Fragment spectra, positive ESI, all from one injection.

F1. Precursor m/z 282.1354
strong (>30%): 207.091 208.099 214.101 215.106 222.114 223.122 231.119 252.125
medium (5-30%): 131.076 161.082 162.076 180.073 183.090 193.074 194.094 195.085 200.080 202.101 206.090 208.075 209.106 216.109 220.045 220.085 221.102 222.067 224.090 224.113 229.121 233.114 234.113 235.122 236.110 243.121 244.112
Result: Neutral losses: CH2O to 252.125, C2H4O2 to 222.114. Retention time: 5.5 min.

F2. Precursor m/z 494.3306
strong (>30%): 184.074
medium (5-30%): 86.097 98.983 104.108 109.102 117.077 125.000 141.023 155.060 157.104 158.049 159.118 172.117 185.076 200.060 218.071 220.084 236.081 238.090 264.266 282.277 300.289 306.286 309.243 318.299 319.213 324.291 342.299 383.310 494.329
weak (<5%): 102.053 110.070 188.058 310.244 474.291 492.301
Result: Low-mass fragments fit 109.102 C8H13+, 86.097 C5H12N+. Retention time: 3.0 min.

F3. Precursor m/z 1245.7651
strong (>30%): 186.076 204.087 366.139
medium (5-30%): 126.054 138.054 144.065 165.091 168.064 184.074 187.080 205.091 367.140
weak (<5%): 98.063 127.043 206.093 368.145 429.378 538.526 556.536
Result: The ion is C60H113N2O24+. A better scan would help confirm this. (p = 0.90). Retention time: 4.9 min.
Assigned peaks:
- 126.054 = C6H8NO2+
- 138.054 = C7H8NO2+
- 144.065 = C6H10NO3+
- 165.091 = C10H13O2+
- 186.076 = C8H12NO4+
- 204.087 = C8H14NO5+
- 366.139 = C14H24NO10+

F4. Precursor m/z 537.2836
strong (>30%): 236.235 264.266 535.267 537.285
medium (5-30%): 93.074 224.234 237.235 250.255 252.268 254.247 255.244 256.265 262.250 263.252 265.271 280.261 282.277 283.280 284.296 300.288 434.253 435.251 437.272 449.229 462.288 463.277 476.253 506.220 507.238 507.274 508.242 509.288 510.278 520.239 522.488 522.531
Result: Neutral losses: CO to 509.288, CH2O to 507.274. Retention time: 6.2 min.

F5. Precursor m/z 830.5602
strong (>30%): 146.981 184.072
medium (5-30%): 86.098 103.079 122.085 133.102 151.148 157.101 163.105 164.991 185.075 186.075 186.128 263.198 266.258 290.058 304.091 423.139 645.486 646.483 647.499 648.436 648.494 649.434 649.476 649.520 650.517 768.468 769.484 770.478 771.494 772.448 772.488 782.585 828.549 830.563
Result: Tentative composition C46H80NNaO8P+. What was isolated is the M+2 isotope of that ion. (p = 0.54). Retention time: 5.8 min.

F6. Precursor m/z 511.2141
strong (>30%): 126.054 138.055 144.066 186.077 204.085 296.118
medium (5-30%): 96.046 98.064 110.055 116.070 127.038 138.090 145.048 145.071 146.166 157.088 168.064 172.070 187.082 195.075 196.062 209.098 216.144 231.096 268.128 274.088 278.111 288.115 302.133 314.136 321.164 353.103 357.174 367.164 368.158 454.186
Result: Low-mass fragments fit 146.166 C7H20N3+, 138.055 C7H8NO2+, 116.070 C5H10NO2+. Retention time: 0.9 min.

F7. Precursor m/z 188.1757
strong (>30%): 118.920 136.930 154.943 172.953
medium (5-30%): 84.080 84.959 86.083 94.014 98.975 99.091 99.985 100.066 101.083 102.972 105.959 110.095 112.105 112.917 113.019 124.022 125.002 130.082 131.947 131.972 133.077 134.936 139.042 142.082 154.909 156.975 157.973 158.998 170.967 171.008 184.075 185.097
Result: Low-mass fragments fit 99.091 C5H11N2+, 84.080 C5H10N+. Retention time: 0.3 min.

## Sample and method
Species: Mus musculus
Mass spectrometer: impact
Genotype: ApoE knockout
Material: feces
Data set: ApoE-Knockout Mice Hypoxia Antibiotics
